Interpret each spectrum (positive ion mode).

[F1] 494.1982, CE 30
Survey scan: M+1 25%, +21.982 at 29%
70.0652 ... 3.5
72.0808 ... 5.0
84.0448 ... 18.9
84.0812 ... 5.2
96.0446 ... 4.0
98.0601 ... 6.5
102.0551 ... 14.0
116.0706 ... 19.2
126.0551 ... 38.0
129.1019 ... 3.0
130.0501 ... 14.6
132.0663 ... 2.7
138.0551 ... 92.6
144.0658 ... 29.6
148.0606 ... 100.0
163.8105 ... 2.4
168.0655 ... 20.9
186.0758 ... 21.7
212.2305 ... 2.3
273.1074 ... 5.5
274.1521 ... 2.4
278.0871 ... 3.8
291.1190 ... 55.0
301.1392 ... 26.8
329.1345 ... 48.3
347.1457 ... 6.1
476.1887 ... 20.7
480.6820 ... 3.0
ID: Tentatively CC(=O)NC1C(O)OC(CO)C(O)C1OC(C)C(=O)NC(C)C(=O)NC(CCC(=O)O)C(=O)O or a related isomer (C19H31N3O12, [M+H]+). Estimated probability 0.58. RT 2.5 min.
Peak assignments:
- 72.0808: C4H10N+
- 84.0448: C4H6NO+
- 84.0812: C5H10N+
- 98.0601: C5H8NO+
- 102.0551: C4H8NO2+
- 116.0706: C5H10NO2+
- 126.0551: C6H8NO2+
- 130.0501: C5H8NO3+
- 138.0551: C7H8NO2+
- 144.0658: C6H10NO3+
- 148.0606: C5H10NO4+
- 168.0655: C8H10NO3+
- 186.0758: C8H12NO4+
- 273.1074: C11H17N2O6+
- 291.1190: C11H19N2O7+
- 301.1392: C13H21N2O6+
- 329.1345: C14H21N2O7+
- 347.1457: C14H23N2O8+
- 476.1887: C19H30N3O11+ (H2O lost)
Chance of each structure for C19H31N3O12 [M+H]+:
- CC(=O)NC1C(O)OC(CO)C(O)C1OC(C)C(=O)NC(C)C(=O)NC(CCC(=O)O)C(=O)O, p=0.58
- other, p=0.42

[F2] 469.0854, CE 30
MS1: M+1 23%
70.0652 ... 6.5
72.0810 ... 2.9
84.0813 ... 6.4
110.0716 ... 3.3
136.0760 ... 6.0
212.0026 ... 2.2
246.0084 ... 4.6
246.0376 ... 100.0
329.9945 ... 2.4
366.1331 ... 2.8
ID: Low-mass fragments fit 136.0760 C8H10NO+, 84.0813 C5H10N+, 70.0652 C4H8N+. RT 2.5 min.

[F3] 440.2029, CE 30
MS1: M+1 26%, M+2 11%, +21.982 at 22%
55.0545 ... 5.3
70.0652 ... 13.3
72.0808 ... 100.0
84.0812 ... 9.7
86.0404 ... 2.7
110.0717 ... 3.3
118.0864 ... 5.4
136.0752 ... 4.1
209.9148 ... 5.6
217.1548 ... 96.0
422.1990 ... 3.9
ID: Ranked ion formulas (unconfirmed): C20H30N3O8+ 0.76. If right, neutral C20H29N3O8, [M+H]+. Assuming C20H30N3O8+: peaks explained: 217.1548 C10H21N2O3+, 136.0752 C8H10NO+, 118.0864 C5H12NO2+, 84.0812 C5H10N+, 72.0808 C4H10N+, 70.0652 C4H8N+, 55.0545 C4H7+. RT 2.5 min.

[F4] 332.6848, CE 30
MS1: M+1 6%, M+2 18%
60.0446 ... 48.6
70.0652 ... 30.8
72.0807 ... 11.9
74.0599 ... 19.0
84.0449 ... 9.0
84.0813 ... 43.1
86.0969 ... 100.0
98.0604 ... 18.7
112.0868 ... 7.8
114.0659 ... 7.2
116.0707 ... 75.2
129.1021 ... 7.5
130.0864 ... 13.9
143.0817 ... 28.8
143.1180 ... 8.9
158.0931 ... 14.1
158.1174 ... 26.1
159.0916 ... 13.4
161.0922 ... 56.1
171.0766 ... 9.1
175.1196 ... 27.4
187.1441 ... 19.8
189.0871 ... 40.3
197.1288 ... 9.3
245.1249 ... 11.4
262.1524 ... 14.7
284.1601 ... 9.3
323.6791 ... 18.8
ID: Low-mass fragments fit 130.0864 C6H12NO2+, 129.1021 C6H13N2O+, 116.0707 C5H10NO2+, 114.0659 C4H8N3O+, 112.0868 C5H10N3+, 98.0604 C5H8NO+, 86.0969 C5H12N+, 84.0813 C5H10N+, 84.0449 C4H6NO+, 74.0599 C3H8NO+, 72.0807 C4H10N+, 70.0652 C4H8N+, 60.0446 C2H6NO+. RT 2.5 min.

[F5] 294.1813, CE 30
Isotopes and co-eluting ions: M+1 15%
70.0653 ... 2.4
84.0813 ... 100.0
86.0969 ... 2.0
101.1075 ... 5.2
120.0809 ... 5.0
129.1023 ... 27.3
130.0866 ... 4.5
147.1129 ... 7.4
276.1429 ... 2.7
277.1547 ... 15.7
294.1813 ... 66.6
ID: Tentatively Lysylphenylalanine, NCCCCC(N)C(=O)NC(Cc1ccccc1)C(=O)O or a related isomer (C15H23N3O3, [M+H]+). Estimated probability 0.59. RT 2.5 min.
Peak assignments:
- 84.0813: C5H10N+
- 101.1075: C5H13N2+
- 120.0809: C8H10N+
- 129.1023: C6H13N2O+
- 130.0866: C6H12NO2+
- 147.1129: C6H15N2O2+
- 277.1547: C15H21N2O3+ (NH3 lost)
- 294.1813: C15H24N3O3+ precursor
Chance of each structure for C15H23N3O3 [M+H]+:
- Lysylphenylalanine, NCCCCC(N)C(=O)NC(Cc1ccccc1)C(=O)O, p=0.59
- phenylalanyllysine, NCCCCC(NC(=O)C(N)Cc1ccccc1)C(=O)O, p=0.06
- other, p=0.35

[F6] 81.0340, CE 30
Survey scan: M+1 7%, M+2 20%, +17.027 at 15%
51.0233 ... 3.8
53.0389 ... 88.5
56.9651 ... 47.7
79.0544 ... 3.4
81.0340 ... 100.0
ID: Neutral losses: CO to 53.0389. Low-mass fragments fit 53.0389 C4H5+. RT 2.5 min.

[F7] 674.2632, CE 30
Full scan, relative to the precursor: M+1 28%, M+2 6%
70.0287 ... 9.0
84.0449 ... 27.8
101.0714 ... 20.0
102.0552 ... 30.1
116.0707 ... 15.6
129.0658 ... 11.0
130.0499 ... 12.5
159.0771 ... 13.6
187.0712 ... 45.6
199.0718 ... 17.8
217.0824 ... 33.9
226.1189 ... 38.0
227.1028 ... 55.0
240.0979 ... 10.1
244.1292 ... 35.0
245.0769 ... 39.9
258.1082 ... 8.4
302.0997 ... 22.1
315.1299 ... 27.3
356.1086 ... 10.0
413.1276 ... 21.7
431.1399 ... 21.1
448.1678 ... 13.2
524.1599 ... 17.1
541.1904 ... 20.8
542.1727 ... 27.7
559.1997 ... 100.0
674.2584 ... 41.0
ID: Low-mass fragments fit 130.0499 C5H8NO3+, 129.0658 C5H9N2O2+, 116.0707 C5H10NO2+, 102.0552 C4H8NO2+, 101.0714 C4H9N2O+, 84.0449 C4H6NO+, 70.0287 C3H4NO+. RT 2.5 min.

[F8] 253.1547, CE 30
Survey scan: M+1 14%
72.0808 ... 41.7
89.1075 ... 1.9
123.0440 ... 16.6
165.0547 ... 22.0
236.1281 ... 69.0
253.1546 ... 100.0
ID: Likely N-(4-aminobutyl)-3-(3,4-dihydroxyphenyl)propanimidic acid, NCCCCNC(=O)CCc1ccc(O)c(O)c1 (C13H20N2O3, [M+H]+). Class: Phenols. Estimated probability 0.77. RT 2.5 min.
Peak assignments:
- 72.0808: C4H10N+ from *CCCCN
- 123.0440: C7H7O2+ from *Cc1ccc(O)c(O)c1
- 165.0547: C9H9O3+ from *C(=O)CCc1ccc(O)c(O)c1
- 236.1281: C13H18NO3+ (NH3 lost)
- 253.1546: C13H21N2O3+ precursor
Chance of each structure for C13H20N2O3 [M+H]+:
- N-(4-aminobutyl)-3-(3,4-dihydroxyphenyl)propanimidic acid, NCCCCNC(=O)CCc1ccc(O)c(O)c1, p=0.77
- other, p=0.23

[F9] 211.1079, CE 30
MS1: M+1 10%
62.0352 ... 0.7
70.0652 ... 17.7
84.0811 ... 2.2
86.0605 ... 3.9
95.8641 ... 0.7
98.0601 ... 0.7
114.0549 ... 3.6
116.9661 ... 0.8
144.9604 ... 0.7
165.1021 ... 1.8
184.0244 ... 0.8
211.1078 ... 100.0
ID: Tentatively Cyclic-Pro-hyp, O=C1C2CC(O)CN2C(=O)C2CCCN12 or a related isomer (C10H14N2O3, [M+H]+). Estimated probability 0.57. RT 2.5 min.
Peak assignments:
- 70.0652: C4H8N+
- 84.0811: C5H10N+
- 86.0605: C4H8NO+
- 98.0601: C5H8NO+
- 114.0549: C5H8NO2+ (C5H7NO lost)
- 165.1021: C9H13N2O+ (CH2O2 lost)
- 211.1078: C10H15N2O3+ precursor
Chance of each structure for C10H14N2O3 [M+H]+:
- Cyclic-Pro-hyp, O=C1C2CC(O)CN2C(=O)C2CCCN12, p=0.57
- other, p=0.43

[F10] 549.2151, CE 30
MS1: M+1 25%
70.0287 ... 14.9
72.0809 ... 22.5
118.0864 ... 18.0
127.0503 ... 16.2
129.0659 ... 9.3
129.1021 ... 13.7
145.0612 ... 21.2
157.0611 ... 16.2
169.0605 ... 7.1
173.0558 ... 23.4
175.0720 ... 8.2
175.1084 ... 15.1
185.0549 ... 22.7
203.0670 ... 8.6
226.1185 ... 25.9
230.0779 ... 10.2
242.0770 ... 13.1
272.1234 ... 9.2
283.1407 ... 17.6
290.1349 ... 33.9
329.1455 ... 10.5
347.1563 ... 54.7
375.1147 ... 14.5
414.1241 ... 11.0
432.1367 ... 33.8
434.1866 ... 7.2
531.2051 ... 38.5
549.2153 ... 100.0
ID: Neutral losses: H2O to 531.2051. Low-mass fragments fit 173.0558 C6H9N2O4+, 169.0605 C7H9N2O3+, 157.0611 C6H9N2O3+, 145.0612 C5H9N2O3+, 129.1021 C6H13N2O+, 129.0659 C5H9N2O2+, 127.0503 C5H7N2O2+, 118.0864 C5H12NO2+, 72.0809 C4H10N+, 70.0287 C3H4NO+. Ranked ion formulas (unconfirmed): C20H33N6O12+ 0.26; C27H32F3N4O3S+ 0.15. RT 2.6 min.

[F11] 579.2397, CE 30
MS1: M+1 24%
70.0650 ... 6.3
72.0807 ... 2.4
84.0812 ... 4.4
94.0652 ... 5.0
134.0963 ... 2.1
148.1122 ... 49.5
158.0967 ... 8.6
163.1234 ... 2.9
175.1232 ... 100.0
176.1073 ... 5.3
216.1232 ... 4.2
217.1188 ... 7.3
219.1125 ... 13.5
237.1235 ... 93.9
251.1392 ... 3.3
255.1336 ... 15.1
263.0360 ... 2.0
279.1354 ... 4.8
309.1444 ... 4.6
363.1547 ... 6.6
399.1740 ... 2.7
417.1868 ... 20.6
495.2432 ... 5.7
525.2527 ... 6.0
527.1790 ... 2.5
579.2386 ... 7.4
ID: Neutral losses: C6H10O5 to 417.1868, C12H20O10 to 255.1336. Low-mass fragments fit 158.0967 C11H12N+, 148.1122 C10H14N+, 94.0652 C6H8N+, 70.0650 C4H8N+. RT 2.6 min.

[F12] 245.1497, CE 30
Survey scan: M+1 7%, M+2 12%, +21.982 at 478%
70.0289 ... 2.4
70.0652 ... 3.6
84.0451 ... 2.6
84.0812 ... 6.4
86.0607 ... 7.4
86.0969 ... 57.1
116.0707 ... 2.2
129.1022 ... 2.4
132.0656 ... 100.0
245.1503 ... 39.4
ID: Tentatively CC(C)CC(N)C(=O)N1CC(O)CC1C(=O)O or a related isomer (C11H20N2O4, [M+H]+). Class: Carboxylic acids and derivatives. Estimated probability 0.69. RT 2.6 min.
Peak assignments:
- 84.0812: C5H10N+
- 86.0607: C4H8NO+
- 86.0969: C5H12N+
- 132.0656: C5H10NO3+
- 245.1503: C11H21N2O4+ precursor
Chance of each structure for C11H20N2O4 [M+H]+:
- CC(C)CC(N)C(=O)N1CC(O)CC1C(=O)O, p=0.69
- isoleucyl-hydroxyproline, CCC(C)C(N)C(=O)N1CC(O)CC1C(=O)O, p=0.13
- other, p=0.18

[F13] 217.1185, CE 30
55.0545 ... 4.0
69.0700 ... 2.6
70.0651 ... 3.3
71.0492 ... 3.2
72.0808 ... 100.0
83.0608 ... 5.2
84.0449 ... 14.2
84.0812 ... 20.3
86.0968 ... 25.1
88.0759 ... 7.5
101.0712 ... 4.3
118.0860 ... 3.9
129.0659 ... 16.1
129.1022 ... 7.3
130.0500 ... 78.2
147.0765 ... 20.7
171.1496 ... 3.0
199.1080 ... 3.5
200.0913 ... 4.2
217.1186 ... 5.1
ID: Tentatively butyrylglutamine, CCCC(=O)NC(CCC(N)=O)C(=O)O or a related isomer (C9H16N2O4, [M+H]+). Estimated probability 0.62. The spectrum may be mixed. RT 2.6 min.
Peak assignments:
- 55.0545: C4H7+
- 72.0808: C4H10N+
- 83.0608: C4H7N2+
- 84.0449: C4H6NO+
- 84.0812: C5H10N+
- 86.0968: C5H12N+
- 88.0759: C4H10NO+
- 101.0712: C4H9N2O+
- 129.0659: C5H9N2O2+ (C4H8O2 lost)
- 129.1022: C6H13N2O+ (C3H4O3 lost)
- 130.0500: C5H8NO3+ (C4H9NO lost)
- 147.0765: C5H11N2O3+ (C4H6O lost)
- 200.0913: C9H14NO4+ (NH3 lost)
- 217.1186: C9H17N2O4+ precursor
Chance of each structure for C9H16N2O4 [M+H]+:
- butyrylglutamine, CCCC(=O)NC(CCC(N)=O)C(=O)O, p=0.29
- isobutyrylglutamine, CC(C)C(=O)NC(CCC(N)=O)C(=O)O, p=0.04
- other, p=0.67

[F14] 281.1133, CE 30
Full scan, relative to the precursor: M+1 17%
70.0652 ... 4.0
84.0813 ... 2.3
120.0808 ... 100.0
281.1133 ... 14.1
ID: Likely H-phe-asp-oh, NC(Cc1ccccc1)C(=O)NC(CC(=O)O)C(=O)O or a close isomer (C13H16N2O5, [M+H]+). Class: Carboxylic acids and derivatives. Estimated probability 0.71. RT 2.6 min.
Peak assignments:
- 70.0652: C4H8N+
- 120.0808: C8H10N+
- 281.1133: C13H17N2O5+ precursor
Chance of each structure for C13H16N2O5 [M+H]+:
- H-phe-asp-oh, NC(Cc1ccccc1)C(=O)NC(CC(=O)O)C(=O)O, p=0.71
- other, p=0.29

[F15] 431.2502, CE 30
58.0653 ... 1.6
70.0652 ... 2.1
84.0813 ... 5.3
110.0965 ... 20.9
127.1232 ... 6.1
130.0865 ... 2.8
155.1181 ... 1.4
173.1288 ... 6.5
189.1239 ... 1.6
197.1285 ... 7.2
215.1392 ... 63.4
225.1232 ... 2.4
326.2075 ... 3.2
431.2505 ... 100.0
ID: Ion formula probably C19H35N4O7+. This spectrum alone may not be enough to confirm it. Estimated probability 0.75. RT 2.6 min.
Peak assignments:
- 84.0813: C5H10N+
- 110.0965: C7H12N+
- 127.1232: C7H15N2+
- 130.0865: C6H12NO2+
- 173.1288: C8H17N2O2+
- 197.1285: C10H17N2O2+
- 215.1392: C10H19N2O3+
- 326.2075: C16H28N3O4+
- 431.2505: C19H35N4O7+ precursor

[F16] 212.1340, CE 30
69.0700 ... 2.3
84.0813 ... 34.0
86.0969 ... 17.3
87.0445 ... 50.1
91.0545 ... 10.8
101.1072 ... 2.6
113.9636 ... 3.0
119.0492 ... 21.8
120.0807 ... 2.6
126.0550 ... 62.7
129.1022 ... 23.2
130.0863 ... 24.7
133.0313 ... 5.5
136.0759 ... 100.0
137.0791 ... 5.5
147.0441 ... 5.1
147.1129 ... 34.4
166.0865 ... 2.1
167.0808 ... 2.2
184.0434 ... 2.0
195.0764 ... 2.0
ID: Not annotated. RT 2.6 min.

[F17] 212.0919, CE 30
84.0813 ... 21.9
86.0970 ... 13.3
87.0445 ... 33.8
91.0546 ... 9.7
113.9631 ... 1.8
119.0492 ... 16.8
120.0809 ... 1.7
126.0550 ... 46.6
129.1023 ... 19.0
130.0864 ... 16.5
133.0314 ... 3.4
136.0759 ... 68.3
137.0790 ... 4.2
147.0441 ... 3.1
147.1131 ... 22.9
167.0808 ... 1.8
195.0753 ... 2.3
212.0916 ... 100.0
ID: Likely formula C10H13NO4 ([M+H]+, ion C10H14NO4+). Estimated probability 0.72. The spectrum may be mixed. RT 2.6 min.
Peak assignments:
- 84.0813: C5H10N+
- 87.0445: C4H7O2+
- 91.0546: C7H7+
- 119.0492: C8H7O+ (C2H7NO3 lost)
- 126.0550: C6H8NO2+ (C4H6O2 lost)
- 130.0864: C6H12NO2+ (C4H2O2 lost)
- 136.0759: C8H10NO+ (C2H4O3 lost)
- 147.0441: C9H7O2+ (CH7NO2 lost)
- 212.0916: C10H14NO4+ precursor

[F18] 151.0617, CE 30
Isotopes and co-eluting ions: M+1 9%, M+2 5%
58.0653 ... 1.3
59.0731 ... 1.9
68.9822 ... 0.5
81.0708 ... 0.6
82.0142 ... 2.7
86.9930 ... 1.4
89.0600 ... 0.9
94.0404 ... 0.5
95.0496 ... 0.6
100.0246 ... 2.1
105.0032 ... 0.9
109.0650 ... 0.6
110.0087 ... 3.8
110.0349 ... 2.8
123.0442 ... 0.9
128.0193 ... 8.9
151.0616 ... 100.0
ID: Ion formula C6H7N4O+; adduct and structure open. Possibly formed in the source. RT 2.6 min.

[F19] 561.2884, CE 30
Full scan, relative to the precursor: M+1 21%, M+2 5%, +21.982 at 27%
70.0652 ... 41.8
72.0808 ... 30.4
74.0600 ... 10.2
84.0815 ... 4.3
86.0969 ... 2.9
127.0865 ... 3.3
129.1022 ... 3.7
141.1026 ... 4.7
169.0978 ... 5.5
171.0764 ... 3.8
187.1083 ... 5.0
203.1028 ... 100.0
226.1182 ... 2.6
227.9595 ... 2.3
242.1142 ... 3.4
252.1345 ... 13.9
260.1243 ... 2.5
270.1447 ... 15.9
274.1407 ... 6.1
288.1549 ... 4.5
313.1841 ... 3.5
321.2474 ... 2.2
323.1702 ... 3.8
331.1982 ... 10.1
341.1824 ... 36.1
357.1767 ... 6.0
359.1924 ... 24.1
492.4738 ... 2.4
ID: Ion formula probably C23H41N6O10+. Estimated probability 0.51. RT 2.6 min.
Peak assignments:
- 70.0652: C4H8N+
- 72.0808: C4H10N+
- 74.0600: C3H8NO+
- 84.0815: C5H10N+
- 141.1026: C7H13N2O+
- 169.0978: C8H13N2O2+
- 187.1083: C8H15N2O3+
- 203.1028: C8H15N2O4+
- 252.1345: C12H18N3O3+
- 270.1447: C12H20N3O4+
- 274.1407: C11H20N3O5+
- 288.1549: C12H22N3O5+
- 331.1982: C14H27N4O5+
- 341.1824: C15H25N4O5+

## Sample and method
Instrument: Thermo Q Exactive Orbitrap
Preparation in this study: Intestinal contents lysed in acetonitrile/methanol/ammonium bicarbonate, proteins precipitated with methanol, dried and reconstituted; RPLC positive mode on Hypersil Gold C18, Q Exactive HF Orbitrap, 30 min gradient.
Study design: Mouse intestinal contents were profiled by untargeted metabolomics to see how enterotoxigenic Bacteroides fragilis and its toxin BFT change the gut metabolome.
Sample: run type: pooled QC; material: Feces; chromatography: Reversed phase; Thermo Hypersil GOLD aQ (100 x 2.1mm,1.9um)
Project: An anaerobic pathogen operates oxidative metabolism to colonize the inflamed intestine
